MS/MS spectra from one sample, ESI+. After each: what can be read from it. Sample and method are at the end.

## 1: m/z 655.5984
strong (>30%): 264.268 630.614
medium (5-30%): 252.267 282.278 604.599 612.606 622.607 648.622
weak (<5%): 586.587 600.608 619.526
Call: Reads as inorganic or metal-containing ion. (p = 0.80). tR 8.5 min.

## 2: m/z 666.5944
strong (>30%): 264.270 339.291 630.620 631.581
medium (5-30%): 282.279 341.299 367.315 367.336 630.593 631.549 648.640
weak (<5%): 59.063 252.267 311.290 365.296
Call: Ion formula probably C41H80NO5+. A better scan would help confirm this. Much of the strong signal is not assigned to this ion. tR 8.6 min.

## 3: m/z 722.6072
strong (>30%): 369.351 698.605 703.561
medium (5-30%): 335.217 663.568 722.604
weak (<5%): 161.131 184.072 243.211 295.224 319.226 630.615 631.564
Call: Ion formula C47H80NO4+; adduct and structure open. tR 8.6 min.

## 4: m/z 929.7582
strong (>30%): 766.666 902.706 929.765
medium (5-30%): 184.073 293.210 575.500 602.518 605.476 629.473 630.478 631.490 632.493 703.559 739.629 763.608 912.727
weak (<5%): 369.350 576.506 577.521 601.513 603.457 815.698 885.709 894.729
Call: Ion formula probably C57H102NO8+. What was isolated is the M+1 isotope of that ion. tR 8.8 min.

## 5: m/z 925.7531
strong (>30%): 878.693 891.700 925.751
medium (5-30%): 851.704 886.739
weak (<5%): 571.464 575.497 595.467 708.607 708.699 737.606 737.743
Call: Ion formula C57H101N2O7+; adduct and structure open. This ion alone may not settle the call. tR 9.0 min.

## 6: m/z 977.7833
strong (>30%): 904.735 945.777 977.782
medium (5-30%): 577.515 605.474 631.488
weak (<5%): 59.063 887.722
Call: Ion formula probably C61H105N2O7+. This ion alone may not settle the call. tR 9.0 min.

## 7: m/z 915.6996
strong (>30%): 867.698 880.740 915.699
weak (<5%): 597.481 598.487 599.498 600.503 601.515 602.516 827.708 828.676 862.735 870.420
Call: Ion formula C57H96NaO7+; adduct and structure open. This ion alone may not settle the call. tR 9.1 min.

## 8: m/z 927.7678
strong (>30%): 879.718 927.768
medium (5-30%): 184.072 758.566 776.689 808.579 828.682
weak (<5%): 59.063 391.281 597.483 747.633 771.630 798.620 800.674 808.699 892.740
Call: Ion formula probably C57H103N2O7+. This ion alone may not settle the call. (p = 0.52). tR 9.2 min.

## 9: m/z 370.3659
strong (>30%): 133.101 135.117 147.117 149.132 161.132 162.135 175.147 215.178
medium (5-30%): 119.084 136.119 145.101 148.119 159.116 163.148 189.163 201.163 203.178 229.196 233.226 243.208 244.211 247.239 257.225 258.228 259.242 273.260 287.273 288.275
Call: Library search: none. Tentative formulas, best first: C23H48NO2+ (score 0.60, explains 56%). The first would be C23H47NO2 as [M+H]+. By mass alone: 161.132 C12H17+, 147.117 C11H15+, 135.117 C10H15+. tR 9.3 min.

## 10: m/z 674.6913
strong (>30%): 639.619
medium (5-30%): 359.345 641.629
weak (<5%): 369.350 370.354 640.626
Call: Reads as inorganic or metal-containing ion. (p = 0.80). tR 9.3 min.

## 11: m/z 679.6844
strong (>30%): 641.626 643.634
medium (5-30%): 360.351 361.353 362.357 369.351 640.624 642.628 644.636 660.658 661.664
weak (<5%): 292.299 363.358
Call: Reads as inorganic or metal-containing ion. (p = 0.80). tR 9.3 min.

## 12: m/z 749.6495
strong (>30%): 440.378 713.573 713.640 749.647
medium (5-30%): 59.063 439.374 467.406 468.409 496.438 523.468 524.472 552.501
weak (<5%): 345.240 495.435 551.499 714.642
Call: Ion formula probably C49H85N2O3+. This ion alone may not settle the call. tR 9.5 min.

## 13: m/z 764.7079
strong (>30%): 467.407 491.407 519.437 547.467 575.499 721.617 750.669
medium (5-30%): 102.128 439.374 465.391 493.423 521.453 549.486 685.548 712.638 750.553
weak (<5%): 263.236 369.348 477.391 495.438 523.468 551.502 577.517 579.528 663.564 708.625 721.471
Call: Ion formula probably C48H94NO5+. This ion alone may not settle the call. tR 9.6 min.

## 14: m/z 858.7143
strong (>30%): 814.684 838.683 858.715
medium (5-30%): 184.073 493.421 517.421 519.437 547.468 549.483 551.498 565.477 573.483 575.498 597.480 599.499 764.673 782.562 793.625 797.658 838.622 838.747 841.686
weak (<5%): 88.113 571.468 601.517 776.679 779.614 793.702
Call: Ion formula probably C53H96NO7+. This ion alone may not settle the call. tR 9.6 min.

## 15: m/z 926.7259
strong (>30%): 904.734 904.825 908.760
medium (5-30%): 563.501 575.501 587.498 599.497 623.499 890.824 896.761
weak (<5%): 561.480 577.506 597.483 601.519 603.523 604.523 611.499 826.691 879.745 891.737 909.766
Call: Ion formula probably C59H98NaO6+. What was isolated is the M+1 isotope of that ion. tR 10.2 min.

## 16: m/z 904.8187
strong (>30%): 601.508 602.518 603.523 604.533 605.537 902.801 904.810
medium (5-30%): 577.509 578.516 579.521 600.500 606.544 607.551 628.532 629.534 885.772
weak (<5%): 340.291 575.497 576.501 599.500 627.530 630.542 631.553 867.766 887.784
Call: Ion formula probably C57H108NO6+. What was isolated is the M+2 isotope of that ion. (p = 0.64). tR 10.5 min.

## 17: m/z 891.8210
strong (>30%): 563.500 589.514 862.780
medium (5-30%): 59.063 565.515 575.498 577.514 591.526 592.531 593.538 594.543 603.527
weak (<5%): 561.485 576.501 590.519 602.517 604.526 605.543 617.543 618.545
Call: Ion formula probably C56H108NO6+. What was isolated is the M+1 isotope of that ion. (p = 0.62). tR 10.6 min.

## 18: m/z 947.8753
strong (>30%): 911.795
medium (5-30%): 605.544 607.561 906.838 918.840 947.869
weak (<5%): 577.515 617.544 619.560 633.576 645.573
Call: Ion formula probably C59H115N2O6+. This ion alone may not settle the call. Much of the strong signal is not assigned to this ion. tR 11.1 min.

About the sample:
Organism or sample type: Homo sapiens
Run details: material: plasma
Title: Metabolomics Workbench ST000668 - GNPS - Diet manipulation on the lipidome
Tags: Metabolomics Workbench, ST000668, MS analysis
